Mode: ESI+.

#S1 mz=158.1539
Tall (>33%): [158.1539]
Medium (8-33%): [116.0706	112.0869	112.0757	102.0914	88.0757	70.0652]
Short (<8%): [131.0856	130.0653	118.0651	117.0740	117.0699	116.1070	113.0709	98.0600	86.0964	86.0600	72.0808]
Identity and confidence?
Ion formula probably C9H20NO+. Eluted at 10.9 min.

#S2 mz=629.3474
Tall (>33%): [283.1512	207.0988	177.0883]
Medium (8-33%): [269.1361	239.1252]
Short (<8%): [510.1792	426.4311	357.0545 [C11H14N2NaO10+]	318.9917	301.1609	301.1407	284.1556	253.1413	243.1344	201.1239	179.9252	163.0728	133.0858 [C6H13O3+]]
Best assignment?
Ion formula probably C26H50N6NaO10+. Another ion of the same compound would help confirm this. (p = 0.88). Eluted at 11.4 min.

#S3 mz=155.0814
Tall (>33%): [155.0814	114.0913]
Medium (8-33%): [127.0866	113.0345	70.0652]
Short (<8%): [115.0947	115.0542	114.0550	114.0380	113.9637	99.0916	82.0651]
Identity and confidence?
Ion formula C7H11N2O2+; adduct and structure open. Eluted at 10.2 min.

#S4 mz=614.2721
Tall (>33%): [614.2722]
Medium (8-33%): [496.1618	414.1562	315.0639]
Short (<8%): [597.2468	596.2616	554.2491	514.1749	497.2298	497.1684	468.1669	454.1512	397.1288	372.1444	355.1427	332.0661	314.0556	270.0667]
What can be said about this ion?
Precursor loses NH3 to 597.2468, H2O to 596.2616. No formula scored well. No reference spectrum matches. Eluted at 12.0 min.

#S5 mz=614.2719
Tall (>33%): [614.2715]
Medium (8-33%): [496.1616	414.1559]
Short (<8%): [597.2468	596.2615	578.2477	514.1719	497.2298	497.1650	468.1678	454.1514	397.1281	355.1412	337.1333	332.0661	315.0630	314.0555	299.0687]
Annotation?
No formula scored well. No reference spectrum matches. Eluted at 11.7 min.

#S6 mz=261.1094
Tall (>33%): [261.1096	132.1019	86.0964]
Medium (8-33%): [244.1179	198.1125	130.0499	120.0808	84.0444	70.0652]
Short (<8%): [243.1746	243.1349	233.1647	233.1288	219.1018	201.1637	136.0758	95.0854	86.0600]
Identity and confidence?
By mass alone: 136.0758 C8H10NO+, 132.1019 C6H14NO2+, 130.0499 C5H8NO3+, 120.0808 C8H10N+, 86.0964 C5H12N+, 86.0600 C4H8NO+, 84.0444 C4H6NO+, 70.0652 C4H8N+. Often a marker: 120.0808 (phenylalanine immonium), 86.0964 (leucine or isoleucine immonium); isomers are possible. No formula scored well. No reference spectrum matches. Eluted at 10.5 min.

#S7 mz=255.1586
Tall (>33%): [195.1381 [C12H19O2+ (loss of C2H4O2)]]
Medium (8-33%): [255.1592 [C14H23O4+ (precursor)]	227.0815	214.2164	208.1163	139.0754 [C8H11O2+]	109.1012 [C8H13+]]
Short (<8%): [237.1485 [C14H21O3+ (loss of H2O)]	213.1486	213.1137	196.1414	195.1134	193.1589 [C13H21O+ (loss of CH2O3)]	191.1430 [C13H19O+ (loss of CH2O2 + H2O)]	167.1434 [C11H19O+ (loss of C3H4O3)]	151.1482 [C11H19+]	149.1326 [C11H17+]	137.0962 [C9H13O+]]
Identity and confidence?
Ion C14H23O4+, likely [M+H]+ of C14H22O4; structure open. (p = 0.88). Eluted at 10.9 min.

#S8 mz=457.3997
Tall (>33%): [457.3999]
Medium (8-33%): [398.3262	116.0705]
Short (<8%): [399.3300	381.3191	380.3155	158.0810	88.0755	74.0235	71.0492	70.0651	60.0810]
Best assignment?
Precursor loses C3H9N to 398.3262. Ranked ion formulas (unconfirmed): C26H53N2O4+ (score 0.80, explains 89%). If right, neutral C26H52N2O4, [M+H]+. Assuming C26H53N2O4+: assigned ions: 398.3262 C23H44NO4+, 380.3155 C23H42NO3+, 158.0810 C7H12NO3+, 116.0705 C5H10NO2+, 74.0235 C2H4NO2+, 71.0492 C4H7O+, 70.0651 C4H8N+, 60.0810 C3H10N+. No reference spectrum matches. Eluted at 11.2 min.

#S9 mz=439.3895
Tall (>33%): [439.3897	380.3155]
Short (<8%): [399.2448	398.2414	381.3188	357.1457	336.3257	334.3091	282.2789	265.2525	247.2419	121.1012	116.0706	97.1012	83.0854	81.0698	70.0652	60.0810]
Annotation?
Precursor loses C3H9N to 380.3155. By mass alone: 116.0706 C5H10NO2+, 70.0652 C4H8N+, 60.0810 C3H10N+. Ranked ion formulas (unconfirmed): C26H51N2O3+ (score 0.42, explains 73%). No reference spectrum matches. Eluted at 11.4 min.

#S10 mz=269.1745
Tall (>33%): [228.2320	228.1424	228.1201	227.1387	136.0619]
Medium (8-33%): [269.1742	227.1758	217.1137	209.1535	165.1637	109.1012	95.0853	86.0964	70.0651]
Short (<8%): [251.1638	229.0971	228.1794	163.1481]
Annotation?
Precursor loses C2H4O2 to 209.1535. By mass alone: 165.1637 C12H21+, 163.1481 C12H19+, 109.1012 C8H13+, 95.0853 C7H11+, 86.0964 C5H12N+, 70.0651 C4H8N+. Often a marker: 86.0964 (leucine or isoleucine immonium); isomers are possible. No formula scored well. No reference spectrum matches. Eluted at 11.5 min.

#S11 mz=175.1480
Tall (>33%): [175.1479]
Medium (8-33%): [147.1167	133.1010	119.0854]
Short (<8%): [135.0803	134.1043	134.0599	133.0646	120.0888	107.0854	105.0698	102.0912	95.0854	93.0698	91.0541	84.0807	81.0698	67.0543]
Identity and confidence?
Precursor loses C2H4 to 147.1167, C3H6 to 133.1010, C4H8 to 119.0854, C5H8 to 107.0854. By mass alone: 147.1167 C11H15+, 133.1010 C10H13+, 119.0854 C9H11+, 107.0854 C8H11+, 105.0698 C8H9+, 95.0854 C7H11+, 93.0698 C7H9+, 91.0541 C7H7+, 81.0698 C6H9+, 67.0543 C5H7+. Often a marker: 91.0541 (benzyl or tropylium); isomers are possible. No formula scored well. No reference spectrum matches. Eluted at 10.9 min.

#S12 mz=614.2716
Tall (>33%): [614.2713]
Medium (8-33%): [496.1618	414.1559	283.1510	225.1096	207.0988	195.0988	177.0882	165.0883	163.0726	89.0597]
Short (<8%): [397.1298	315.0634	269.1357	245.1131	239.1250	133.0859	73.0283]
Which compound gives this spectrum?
By mass alone: 133.0859 C6H13O3+, 89.0597 C4H9O2+, 73.0283 C3H5O2+. Often a marker: 133.0859 (polyethylene glycol unit), 89.0597 (polyethylene glycol unit); isomers are possible. No formula scored well. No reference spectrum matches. Eluted at 10.3 min.

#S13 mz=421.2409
Tall (>33%): [283.1516 [C13H21N3O4+•]	207.0991 [C8H11N6O+]	177.0884 [C7H9N6+]	125.0961 [C8H13O+]]
What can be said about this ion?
Likely COCOCN(COC)c1nc(N(COC)COC)nc(N(COC)COC)n1 (C16H32N6O7, [M+H]+). A better scan would help confirm this. (p = 0.71). Eluted at 10.3 min.
Candidates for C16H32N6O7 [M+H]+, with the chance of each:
- COCOCN(COC)c1nc(N(COC)COC)nc(N(COC)COC)n1 (71%)
- something else (29%)

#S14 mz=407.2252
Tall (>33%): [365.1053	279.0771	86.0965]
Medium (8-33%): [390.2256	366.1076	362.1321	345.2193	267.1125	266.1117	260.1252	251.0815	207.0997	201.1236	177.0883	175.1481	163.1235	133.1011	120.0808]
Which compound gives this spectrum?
Ion formula probably C15H31N6O7+. Another ion of the same compound would help confirm this. Eluted at 10.3 min.

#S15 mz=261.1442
Tall (>33%): [132.1019 [C6H14NO2+]	86.0964 [C5H12N+]]
Medium (8-33%): [261.1451 [C11H21N2O5+ (precursor)]	244.1180 [C11H18NO5+ (loss of NH3)]	198.1124 [C10H16NO3+ (loss of CH5NO2)]	130.0500 [C5H8NO3+]	120.0808 [C8H10N+]	84.0444 [C4H6NO+]	70.0652 [C4H8N+]]
Short (<8%): [243.1745	243.1340	201.1238	136.0758 [C8H10NO+]	133.1055	87.0998	86.0600 [C4H8NO+]]
Best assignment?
[M+H]+ of C11H20N2O5; a weak lead is 2-[[(4S)-4-amino-4-carboxybutanoyl]amino]hexanoic acid, CCCCC(NC(=O)CCC(N)C(=O)O)C(=O)O or something close to it. (p = 0.51). Eluted at 11.7 min.
Candidates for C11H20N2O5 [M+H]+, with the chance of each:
- gamma-Glutamylleucine, CC(C)CC(NC(=O)CCC(N)C(=O)O)C(=O)O (30%)
- gamma-Glu-Ile, CCC(C)C(NC(=O)CCC(N)C(=O)O)C(=O)O (15%)
- 2-[[(4S)-4-amino-4-carboxybutanoyl]amino]hexanoic acid, CCCCC(NC(=O)CCC(N)C(=O)O)C(=O)O (8%)
- something else (47%)

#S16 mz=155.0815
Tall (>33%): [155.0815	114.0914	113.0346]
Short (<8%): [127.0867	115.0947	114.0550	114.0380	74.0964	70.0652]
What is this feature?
Ion formula C7H11N2O2+; adduct and structure open. Much of the strong signal is not assigned to this ion. Eluted at 11.6 min.

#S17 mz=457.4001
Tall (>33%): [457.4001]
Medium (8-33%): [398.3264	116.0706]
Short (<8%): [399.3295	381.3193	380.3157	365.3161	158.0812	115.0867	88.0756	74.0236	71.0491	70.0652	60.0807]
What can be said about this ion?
Precursor loses C3H9N to 398.3264. Ranked ion formulas (unconfirmed): C26H53N2O4+ (score 0.70, explains 85%). If right, neutral C26H52N2O4, [M+H]+. Assuming C26H53N2O4+: main product ions: 398.3264 C23H44NO4+, 380.3157 C23H42NO3+, 158.0812 C7H12NO3+, 116.0706 C5H10NO2+, 115.0867 C5H11N2O+, 71.0491 C4H7O+, 70.0652 C4H8N+, 60.0807 C3H10N+. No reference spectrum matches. Eluted at 10.9 min.

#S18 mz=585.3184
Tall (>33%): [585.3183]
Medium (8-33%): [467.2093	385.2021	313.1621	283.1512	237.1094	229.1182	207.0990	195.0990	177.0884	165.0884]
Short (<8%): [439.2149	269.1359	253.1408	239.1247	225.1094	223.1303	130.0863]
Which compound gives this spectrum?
By mass alone: 130.0863 C6H12NO2+. No formula scored well. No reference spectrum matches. Eluted at 10.5 min.

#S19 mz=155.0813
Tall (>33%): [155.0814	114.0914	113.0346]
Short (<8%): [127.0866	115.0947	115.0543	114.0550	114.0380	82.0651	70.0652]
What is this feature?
Ion formula C7H11N2O2+; adduct and structure open. Eluted at 10.9 min.

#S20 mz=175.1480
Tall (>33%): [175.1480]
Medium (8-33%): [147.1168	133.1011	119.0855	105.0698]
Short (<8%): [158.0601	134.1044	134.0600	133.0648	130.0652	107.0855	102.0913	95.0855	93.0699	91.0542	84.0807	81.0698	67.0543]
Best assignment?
Precursor loses C2H4 to 147.1168, C3H6 to 133.1011, C4H8 to 119.0855, C5H8 to 107.0855. By mass alone: 147.1168 C11H15+, 133.1011 C10H13+, 119.0855 C9H11+, 107.0855 C8H11+, 105.0698 C8H9+, 95.0855 C7H11+, 93.0699 C7H9+, 91.0542 C7H7+, 81.0698 C6H9+, 67.0543 C5H7+. Often a marker: 91.0542 (benzyl or tropylium); isomers are possible. No formula scored well. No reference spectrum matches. Eluted at 11.2 min.

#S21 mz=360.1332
Tall (>33%): [360.1336 [C21H18N3O3+ (precursor)]	314.1285 [C20H16N3O+ (loss of CH2O2)]]
Medium (8-33%): [315.1319	213.0658 [C12H9N2O2+]]
Short (<8%): [185.0708 [C11H9N2O+]	169.0762]
Annotation?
Tentatively O=C(NC(Cc1ccccc1)C(=O)O)c1nccc2c1[nH]c1ccccc12 (C21H17N3O3, [M+H]+). (p = 0.64). Eluted at 11.8 min.
Candidates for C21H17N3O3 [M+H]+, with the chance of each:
- O=C(NC(Cc1ccccc1)C(=O)O)c1nccc2c1[nH]c1ccccc12 (64%)
- O=C(NC(Cc1ccccc1)C(=O)O)c1cc2c(cn1)[nH]c1ccccc12 (4%)
- something else (32%)

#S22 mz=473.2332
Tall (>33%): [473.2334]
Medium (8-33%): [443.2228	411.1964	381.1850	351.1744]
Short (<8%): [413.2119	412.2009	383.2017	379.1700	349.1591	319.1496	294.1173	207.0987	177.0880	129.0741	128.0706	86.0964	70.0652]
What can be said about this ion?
Precursor loses CH2O to 443.2228, C2H4O2 to 413.2119. By mass alone: 128.0706 C6H10NO2+, 86.0964 C5H12N+, 70.0652 C4H8N+. No formula scored well. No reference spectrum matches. Eluted at 10.5 min.

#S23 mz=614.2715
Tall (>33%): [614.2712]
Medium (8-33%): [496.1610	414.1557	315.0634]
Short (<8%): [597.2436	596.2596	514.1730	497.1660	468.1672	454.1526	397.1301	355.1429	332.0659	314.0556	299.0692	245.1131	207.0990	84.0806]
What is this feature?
By mass alone: 84.0806 C5H10N+. No formula scored well. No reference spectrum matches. Eluted at 11.0 min.

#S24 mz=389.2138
Tall (>33%): [371.3265	353.3159	84.0808 [C5H10N+]]
Medium (8-33%): [207.0988 [C8H11N6O+]	182.0812 [C9H12NO3+]	177.0881 [C7H9N6+]	136.0758 [C8H10NO+]	119.1179 [C5H15N2O+]	102.0913 [C5H12NO+]	86.0963 [C5H12N+]]
Short (<8%): [372.3287	344.2218	335.3051	327.3092	257.2225	151.1116	95.0855	81.0698]
What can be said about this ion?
Ion C15H29N6O6+, likely [M+H]+ of C15H28N6O6; structure open. A better scan would help confirm this. (p = 0.82). Eluted at 10.3 min.
Candidates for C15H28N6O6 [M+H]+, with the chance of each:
- COCN(COC)c1nc(N(COC)COC)nc(N2COC(C)OC2)n1 (9%)
- COCN(COC)c1nc(N(COC)COC)nc(N(COC)C(C)=O)n1 (in silico) (3%)
- something else (88%)

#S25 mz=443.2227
Tall (>33%): [443.2225 [C16H32N6NaO7+ (precursor)]]
Medium (8-33%): [413.2119 [C15H30N6NaO6+ (loss of CH2O)]	383.2007 [C14H28N6NaO5+ (loss of C2H4O2)]	381.1852 [C14H26N6NaO5+ (loss of C2H6O2)]]
Short (<8%): [414.2151	411.1959 [C15H28N6NaO6+ (loss of CH4O)]	384.2045	382.1889	351.1746 [C13H24N6NaO4+ (loss of C3H8O3)]	349.1586	345.1837	294.1169	243.1341 [C11H19N2O4+]	207.0991	201.1232 [C9H17N2O3+]	177.0881	115.0865 [C5H11N2O+]	84.0808]
Which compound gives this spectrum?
Ion formula probably C16H32N6NaO7+. (p = 0.66). Eluted at 10.2 min.

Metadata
Species: Micromonospora chokoriensis
Instrument: Q Exactive
Study design: Micromonospora chokoriensis strains were grown on A1 agar and extracted to look for desferrioxamine and ferrioxamine siderophores.
Extract: Bligh and Dyer extraction, lower layer, methanol reconstituted
Method: Q Exactive
Medium: A1 agar
Data set: Micromonospora DesFerrioxamines
Keywords: Micromonospora, Desferrioxamine, Ferrioxamine
